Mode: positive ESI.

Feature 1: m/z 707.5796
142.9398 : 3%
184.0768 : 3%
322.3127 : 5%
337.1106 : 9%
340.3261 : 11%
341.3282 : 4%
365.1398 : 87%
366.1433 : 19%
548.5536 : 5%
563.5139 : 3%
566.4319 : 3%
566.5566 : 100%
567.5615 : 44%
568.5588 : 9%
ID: C38H80N2O7P+; most likely C38H79N2O7P as [M+H]+. No structure assigned. Likely class: Organic phosphoric acids and derivatives. A better scan would help confirm this. Estimated probability 0.86. Observed at 8.3 min.
Peak assignments: m/z 322.3127 C21H40NO+

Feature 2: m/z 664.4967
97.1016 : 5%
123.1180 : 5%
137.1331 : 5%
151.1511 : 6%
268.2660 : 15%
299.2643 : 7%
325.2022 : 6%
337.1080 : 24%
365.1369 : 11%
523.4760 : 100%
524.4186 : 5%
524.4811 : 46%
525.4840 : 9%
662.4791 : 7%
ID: [M+H]+ of PE 30:0, C35H70NO8P. A better scan would help confirm this. Estimated probability 0.91. Observed at 8.3 min.
Peak assignments: m/z 97.1016 C7H13+; m/z 123.1180 C9H15+; m/z 137.1331 C10H17+; m/z 268.2660 C17H34NO+; m/z 325.2022 C18H29O5+; m/z 523.4760 C33H63O4+

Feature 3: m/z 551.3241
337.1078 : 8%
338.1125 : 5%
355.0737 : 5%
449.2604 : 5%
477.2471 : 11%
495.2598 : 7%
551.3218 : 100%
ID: Best ion formula, uncertain: C33H44FN2O4+. A better scan would help confirm this. Estimated probability 0.73. Observed at 8.5 min.
Possible structures for C33H43FN2O4 [M+H]+ (probability): Cc1nc2c(cc(C3CCC(C)(C)CC3)n2C)c(-c2cc(F)c3c(c2C)CCCO3)c1C(OC(C)(C)C)C(=O)O 27%; other 73%
Peak assignments: m/z 477.2471 C30H34FO4+; m/z 495.2598 C29H36FN2O4+; m/z 551.3218 C33H44FN2O4+ (precursor)

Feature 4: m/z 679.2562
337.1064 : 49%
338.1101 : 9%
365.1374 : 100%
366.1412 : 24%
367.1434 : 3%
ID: Ranked ion formulas (unconfirmed): C31H44NaO15+ (92% of fragment height). Observed at 8.8 min.

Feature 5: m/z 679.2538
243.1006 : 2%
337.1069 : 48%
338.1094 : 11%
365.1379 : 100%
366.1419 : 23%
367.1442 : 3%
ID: Ranked ion formulas (unconfirmed): C40H39O10+ (96% of fragment height). Observed at 8.8 min.

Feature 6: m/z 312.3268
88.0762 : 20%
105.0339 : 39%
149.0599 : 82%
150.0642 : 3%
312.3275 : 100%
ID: The ion is C20H42NO+. A better scan would help confirm this. Observed at 8.9 min.

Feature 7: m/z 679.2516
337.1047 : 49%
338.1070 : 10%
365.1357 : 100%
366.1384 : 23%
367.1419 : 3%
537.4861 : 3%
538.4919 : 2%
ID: Ranked ion formulas (unconfirmed): C40H39O10+ (90% of fragment height). Observed at 9.1 min.

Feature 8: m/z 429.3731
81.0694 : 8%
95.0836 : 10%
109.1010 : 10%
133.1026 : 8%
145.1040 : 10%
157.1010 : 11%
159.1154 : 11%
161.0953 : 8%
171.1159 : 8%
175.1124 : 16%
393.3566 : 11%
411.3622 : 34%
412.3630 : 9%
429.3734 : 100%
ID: Tentatively CCC(CCC(C)C1CCC2C3C(=O)C=C4CC(O)CCC4(C)C3CCC12C)C(C)C or a related isomer (C29H48O2, [M+H]+). Likely class: Steroids and steroid derivatives. Estimated probability 0.51. Observed at 9.4 min.
Possible structures for C29H48O2 [M+H]+ (probability): CCC(CCC(C)C1CCC2C3C(=O)C=C4CC(O)CCC4(C)C3CCC12C)C(C)C 35%; CCC(CCC(C)C1CCC2C3C(C=O)=C4CC(O)CCC4(C)C3CCC12C)C(C)C 7%; Stigmastane-3,6-dione, CCC(CCC(C)C1CCC2C3CC(=O)C4CC(=O)CCC4(C)C3CCC12C)C(C)C 5%; other 53%
Peak assignments: m/z 81.0694 C6H9+; m/z 109.1010 C8H13+; m/z 133.1026 C10H13+; m/z 157.1010 C12H13+; m/z 159.1154 C12H15+; m/z 161.0953 C11H13O+; m/z 171.1159 C13H15+; m/z 175.1124 C12H15O+; m/z 411.3622 C29H47O+; m/z 429.3734 C29H49O2+ (precursor)

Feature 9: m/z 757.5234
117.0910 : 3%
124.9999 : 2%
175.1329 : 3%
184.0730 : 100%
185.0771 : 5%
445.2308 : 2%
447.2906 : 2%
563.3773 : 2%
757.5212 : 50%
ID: Best ion formula, uncertain: C42H75N2NaO6P+. This ion alone may not settle the call. Estimated probability 0.84. Observed at 9.4 min.

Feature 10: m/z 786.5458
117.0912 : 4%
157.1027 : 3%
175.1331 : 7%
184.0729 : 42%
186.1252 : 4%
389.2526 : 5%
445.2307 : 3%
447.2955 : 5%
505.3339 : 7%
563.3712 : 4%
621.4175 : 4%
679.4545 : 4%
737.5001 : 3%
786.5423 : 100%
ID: Best ion formula, uncertain: C44H78NNaO7P+. This ion alone may not settle the call. Estimated probability 0.78. Observed at 9.6 min.
Peak assignments: m/z 117.0912 C6H13O2+; m/z 157.1027 C12H13+; m/z 175.1331 C9H19O3+; m/z 186.1252 C11H17NNa+; m/z 786.5423 C44H78NNaO7P+ (precursor)

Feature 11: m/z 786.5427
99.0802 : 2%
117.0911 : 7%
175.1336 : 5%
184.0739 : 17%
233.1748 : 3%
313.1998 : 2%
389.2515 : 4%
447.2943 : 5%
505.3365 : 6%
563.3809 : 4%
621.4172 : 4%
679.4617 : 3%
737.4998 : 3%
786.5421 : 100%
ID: Best ion formula, uncertain: C44H78NNaO7P+. This ion alone may not settle the call. Estimated probability 0.74. Observed at 9.7 min.
Peak assignments: m/z 99.0802 C6H11O+; m/z 117.0911 C6H13O2+; m/z 175.1336 C9H19O3+; m/z 233.1748 C12H25O4+; m/z 786.5421 C44H78NNaO7P+ (precursor)

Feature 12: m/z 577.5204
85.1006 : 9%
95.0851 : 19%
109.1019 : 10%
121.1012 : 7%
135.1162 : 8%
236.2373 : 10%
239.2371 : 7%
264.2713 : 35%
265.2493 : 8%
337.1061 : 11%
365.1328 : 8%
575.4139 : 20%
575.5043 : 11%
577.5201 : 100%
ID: The ion is C37H69O4+. Observed at 9.9 min.

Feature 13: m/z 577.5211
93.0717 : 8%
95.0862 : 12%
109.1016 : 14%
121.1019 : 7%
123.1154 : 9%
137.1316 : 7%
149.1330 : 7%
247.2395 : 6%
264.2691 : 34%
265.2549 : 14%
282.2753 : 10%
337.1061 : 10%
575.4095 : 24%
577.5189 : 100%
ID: The ion is C37H69O4+. A better scan would help confirm this. Observed at 10.0 min.

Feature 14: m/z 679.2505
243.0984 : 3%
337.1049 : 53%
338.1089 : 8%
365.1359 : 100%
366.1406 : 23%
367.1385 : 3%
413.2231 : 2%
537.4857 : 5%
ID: Ranked ion formulas (unconfirmed): C40H39O10+ (82% of fragment height). Observed at 10.2 min.

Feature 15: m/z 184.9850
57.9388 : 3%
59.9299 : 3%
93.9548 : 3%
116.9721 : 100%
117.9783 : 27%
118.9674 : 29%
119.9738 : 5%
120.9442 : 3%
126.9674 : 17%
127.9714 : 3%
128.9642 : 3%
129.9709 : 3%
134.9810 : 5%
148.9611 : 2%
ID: Likely inorganic or metal-containing ion. Estimated probability 0.80. Observed at 10.6 min.

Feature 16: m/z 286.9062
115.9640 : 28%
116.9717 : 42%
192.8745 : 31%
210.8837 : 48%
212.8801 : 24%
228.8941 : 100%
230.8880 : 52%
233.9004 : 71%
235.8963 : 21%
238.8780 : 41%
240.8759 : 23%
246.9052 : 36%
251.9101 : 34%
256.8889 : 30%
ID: Likely inorganic or metal-containing ion. Estimated probability 0.80. Observed at 10.7 min.

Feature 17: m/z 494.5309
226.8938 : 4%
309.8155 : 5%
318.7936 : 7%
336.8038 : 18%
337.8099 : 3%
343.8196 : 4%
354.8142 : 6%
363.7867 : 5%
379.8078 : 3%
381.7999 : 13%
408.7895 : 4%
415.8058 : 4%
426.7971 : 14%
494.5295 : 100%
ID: Likely inorganic or metal-containing ion. Estimated probability 0.80. Observed at 10.8 min.

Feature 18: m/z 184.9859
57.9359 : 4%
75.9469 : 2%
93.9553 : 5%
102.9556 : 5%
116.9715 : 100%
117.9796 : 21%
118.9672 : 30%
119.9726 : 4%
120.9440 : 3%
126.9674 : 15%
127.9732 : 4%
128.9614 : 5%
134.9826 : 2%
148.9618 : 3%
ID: Likely inorganic or metal-containing ion. Estimated probability 0.80. Observed at 11.1 min.

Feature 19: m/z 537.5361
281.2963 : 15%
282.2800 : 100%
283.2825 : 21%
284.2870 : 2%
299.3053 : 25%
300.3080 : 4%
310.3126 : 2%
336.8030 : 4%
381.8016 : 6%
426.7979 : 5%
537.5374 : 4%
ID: Tentatively N-[2-(hexadecanoylamino)ethyl]hexadecanamide, CCCCCCCCCCCCCCCC(=O)NCCNC(=O)CCCCCCCCCCCCCCC or a related isomer (C34H68N2O2, [M+H]+). Likely class: Fatty Acyls. Estimated probability 0.66. Observed at 11.3 min.
Possible structures for C34H68N2O2 [M+H]+ (probability): N-[2-(hexadecanoylamino)ethyl]hexadecanamide, CCCCCCCCCCCCCCCC(=O)NCCNC(=O)CCCCCCCCCCCCCCC 66%; other 34%
Peak assignments: m/z 281.2963 C18H37N2+; m/z 282.2800 C18H36NO+; m/z 299.3053 C18H39N2O+; m/z 537.5374 C34H69N2O2+ (precursor)

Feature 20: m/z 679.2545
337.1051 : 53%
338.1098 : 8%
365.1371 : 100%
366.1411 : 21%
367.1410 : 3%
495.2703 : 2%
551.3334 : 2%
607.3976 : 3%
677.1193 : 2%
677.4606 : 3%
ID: Ranked ion formulas (unconfirmed): C40H39O10+ (72% of fragment height). Observed at 11.4 min.

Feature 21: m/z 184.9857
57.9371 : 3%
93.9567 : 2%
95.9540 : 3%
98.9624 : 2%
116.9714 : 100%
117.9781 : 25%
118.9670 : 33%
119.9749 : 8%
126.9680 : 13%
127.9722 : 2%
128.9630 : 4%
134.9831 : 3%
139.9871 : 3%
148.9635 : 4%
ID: Likely inorganic or metal-containing ion. Estimated probability 0.80. Observed at 11.7 min.

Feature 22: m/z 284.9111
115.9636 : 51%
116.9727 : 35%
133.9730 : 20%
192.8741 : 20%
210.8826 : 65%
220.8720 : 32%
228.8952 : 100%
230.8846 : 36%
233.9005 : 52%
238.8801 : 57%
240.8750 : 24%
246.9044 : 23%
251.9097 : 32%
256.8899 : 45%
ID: Likely inorganic or metal-containing ion. Estimated probability 0.80. Observed at 11.7 min.

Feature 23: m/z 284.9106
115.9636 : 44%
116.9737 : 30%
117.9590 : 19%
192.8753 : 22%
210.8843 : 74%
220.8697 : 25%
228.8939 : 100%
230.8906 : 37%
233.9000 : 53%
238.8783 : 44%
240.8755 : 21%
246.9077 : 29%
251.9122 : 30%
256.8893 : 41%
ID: Likely inorganic or metal-containing ion. Estimated probability 0.80. Observed at 11.7 min.

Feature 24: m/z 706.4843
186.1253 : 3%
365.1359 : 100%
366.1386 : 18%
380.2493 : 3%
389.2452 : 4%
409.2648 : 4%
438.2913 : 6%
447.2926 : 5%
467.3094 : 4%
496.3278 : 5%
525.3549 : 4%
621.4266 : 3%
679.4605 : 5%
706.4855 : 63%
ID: Ranked ion formulas (unconfirmed): C40H69NO7P+ (96% of fragment height). Observed at 11.8 min.

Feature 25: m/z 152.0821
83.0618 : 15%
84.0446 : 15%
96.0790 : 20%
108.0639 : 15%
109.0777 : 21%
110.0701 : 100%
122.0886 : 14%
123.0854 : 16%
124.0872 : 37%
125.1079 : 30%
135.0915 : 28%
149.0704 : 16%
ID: C7H10N3O+; most likely C7H9N3O as [M+H]+. No structure assigned. Estimated probability 0.86. Observed at 12.1 min.
Possible structures for C7H11N3O2 [M+H-H2O]+ (probability): 1-Methyl-L-histidine, Cn1cnc(CC(N)C(=O)O)c1 17%; other 83%
Peak assignments: m/z 83.0618 C4H7N2+; m/z 84.0446 C4H6NO+; m/z 96.0790 C6H10N+; m/z 109.0777 C6H9N2+; m/z 110.0701 C5H8N3+; m/z 124.0872 C6H10N3+

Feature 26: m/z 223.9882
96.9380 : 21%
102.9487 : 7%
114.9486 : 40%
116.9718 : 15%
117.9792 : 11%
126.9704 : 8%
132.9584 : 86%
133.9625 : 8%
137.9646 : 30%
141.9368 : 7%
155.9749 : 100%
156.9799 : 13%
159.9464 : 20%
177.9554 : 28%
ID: Likely inorganic or metal-containing ion. Estimated probability 0.80. Observed at 12.2 min.

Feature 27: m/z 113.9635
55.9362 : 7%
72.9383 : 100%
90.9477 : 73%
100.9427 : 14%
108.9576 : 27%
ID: Likely inorganic or metal-containing ion. Estimated probability 0.80. Observed at 12.3 min.

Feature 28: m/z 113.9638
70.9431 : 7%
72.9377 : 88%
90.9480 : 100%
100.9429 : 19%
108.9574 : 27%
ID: Likely inorganic or metal-containing ion. Estimated probability 0.80. Observed at 12.4 min.

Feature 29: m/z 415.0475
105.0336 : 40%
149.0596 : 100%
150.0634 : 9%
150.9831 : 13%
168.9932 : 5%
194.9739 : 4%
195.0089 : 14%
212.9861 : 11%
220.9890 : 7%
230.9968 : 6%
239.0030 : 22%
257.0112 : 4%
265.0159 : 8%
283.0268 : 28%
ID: Ranked ion formulas (unconfirmed): C18H16NaO8S+ (98% of fragment height). Observed at 12.4 min.

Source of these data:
Organism or sample type: Homo sapiens
MS platform: maXis
Preparation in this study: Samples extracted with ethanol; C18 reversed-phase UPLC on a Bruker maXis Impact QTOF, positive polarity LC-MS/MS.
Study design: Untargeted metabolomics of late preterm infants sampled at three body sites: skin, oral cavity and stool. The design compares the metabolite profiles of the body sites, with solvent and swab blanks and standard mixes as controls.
Clinical group: healthy late preterm infant
Method: C18 RP-UPLC maXis Impact positive mode
Material: feces
